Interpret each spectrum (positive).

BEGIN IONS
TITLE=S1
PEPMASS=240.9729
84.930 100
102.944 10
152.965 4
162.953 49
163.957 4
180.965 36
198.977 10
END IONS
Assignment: Likely inorganic or metal-containing ion. Elutes at 9 s.

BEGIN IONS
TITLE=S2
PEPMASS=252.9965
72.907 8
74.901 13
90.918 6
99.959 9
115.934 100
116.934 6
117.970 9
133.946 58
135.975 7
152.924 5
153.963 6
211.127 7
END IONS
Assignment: Likely inorganic or metal-containing ion. Elutes at 16 s.

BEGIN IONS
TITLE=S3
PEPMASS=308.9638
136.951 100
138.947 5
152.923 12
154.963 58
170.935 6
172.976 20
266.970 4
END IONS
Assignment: Likely inorganic or metal-containing ion. Elutes at 24 s.

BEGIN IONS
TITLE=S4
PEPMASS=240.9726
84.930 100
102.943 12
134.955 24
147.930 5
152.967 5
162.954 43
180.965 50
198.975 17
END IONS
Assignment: Likely inorganic or metal-containing ion. Elutes at 46 s.

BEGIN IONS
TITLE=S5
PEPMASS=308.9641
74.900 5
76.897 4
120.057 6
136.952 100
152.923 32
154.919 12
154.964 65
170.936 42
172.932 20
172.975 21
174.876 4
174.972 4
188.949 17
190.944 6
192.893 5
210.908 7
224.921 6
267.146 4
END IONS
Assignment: Likely inorganic or metal-containing ion. Elutes at 56 s.

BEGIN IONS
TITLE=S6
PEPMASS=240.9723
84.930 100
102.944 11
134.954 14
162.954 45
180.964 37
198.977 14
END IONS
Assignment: Likely inorganic or metal-containing ion. Elutes at 81 s.

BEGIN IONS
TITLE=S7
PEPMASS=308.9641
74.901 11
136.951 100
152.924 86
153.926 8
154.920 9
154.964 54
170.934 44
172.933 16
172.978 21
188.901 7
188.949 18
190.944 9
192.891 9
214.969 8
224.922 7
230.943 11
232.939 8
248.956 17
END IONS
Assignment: Likely inorganic or metal-containing ion. Elutes at 85 s.

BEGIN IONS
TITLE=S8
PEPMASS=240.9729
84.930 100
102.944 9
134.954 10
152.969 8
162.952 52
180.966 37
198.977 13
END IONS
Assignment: Likely inorganic or metal-containing ion. Elutes at 115 s.

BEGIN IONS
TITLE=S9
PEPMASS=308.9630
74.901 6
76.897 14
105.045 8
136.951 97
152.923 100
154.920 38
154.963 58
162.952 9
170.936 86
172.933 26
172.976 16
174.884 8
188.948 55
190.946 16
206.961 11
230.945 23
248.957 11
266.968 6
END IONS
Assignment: Likely inorganic or metal-containing ion. Elutes at 164 s.

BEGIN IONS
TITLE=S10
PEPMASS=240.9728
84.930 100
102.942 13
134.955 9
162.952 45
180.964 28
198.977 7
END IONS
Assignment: Likely inorganic or metal-containing ion. Elutes at 195 s.

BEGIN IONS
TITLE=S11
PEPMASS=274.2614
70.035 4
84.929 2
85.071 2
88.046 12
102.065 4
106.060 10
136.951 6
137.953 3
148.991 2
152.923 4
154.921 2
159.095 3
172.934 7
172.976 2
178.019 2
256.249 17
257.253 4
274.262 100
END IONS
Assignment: Losses from the precursor: H2O to 256.249. Elutes at 216 s.

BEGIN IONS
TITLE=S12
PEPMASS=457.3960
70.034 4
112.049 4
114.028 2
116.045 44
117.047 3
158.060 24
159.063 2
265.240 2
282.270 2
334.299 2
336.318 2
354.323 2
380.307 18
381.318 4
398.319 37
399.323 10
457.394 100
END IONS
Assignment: Losses from the precursor: C3H9N to 398.319. Elutes at 300 s.

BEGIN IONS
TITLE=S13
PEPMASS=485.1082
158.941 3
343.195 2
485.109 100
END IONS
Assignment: Ion formula probably C22H22NaO11+. This scan alone may not settle the call. Elutes at 385 s.

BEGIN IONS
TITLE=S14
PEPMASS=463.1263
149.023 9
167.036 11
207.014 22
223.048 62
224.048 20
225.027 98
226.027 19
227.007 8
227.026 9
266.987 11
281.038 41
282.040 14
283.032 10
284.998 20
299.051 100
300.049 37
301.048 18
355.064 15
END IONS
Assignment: Ion formula probably C22H23O11+. This ion alone may not settle the call. Much of the strong signal is not assigned to this ion. Elutes at 386 s.

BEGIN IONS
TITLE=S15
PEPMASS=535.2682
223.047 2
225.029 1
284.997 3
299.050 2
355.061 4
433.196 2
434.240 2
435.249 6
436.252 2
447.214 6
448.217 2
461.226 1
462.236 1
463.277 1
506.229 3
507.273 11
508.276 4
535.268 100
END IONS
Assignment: Tentative formulas, best first: C27H39N2O9+ (score 0.24, explains 77%). Elutes at 431 s.

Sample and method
Source given for the study: Rivulariaceae
Instrument: maXis
Study design: Extracts and solid-phase extraction (SPE) fractions of cyanobacteria (Rivulariaceae) were analysed by LC-MS/MS for molecular networking. The runs include crude extracts, SPE fractions, methanol blanks and QC samples; no treatment comparison is designed.
Method: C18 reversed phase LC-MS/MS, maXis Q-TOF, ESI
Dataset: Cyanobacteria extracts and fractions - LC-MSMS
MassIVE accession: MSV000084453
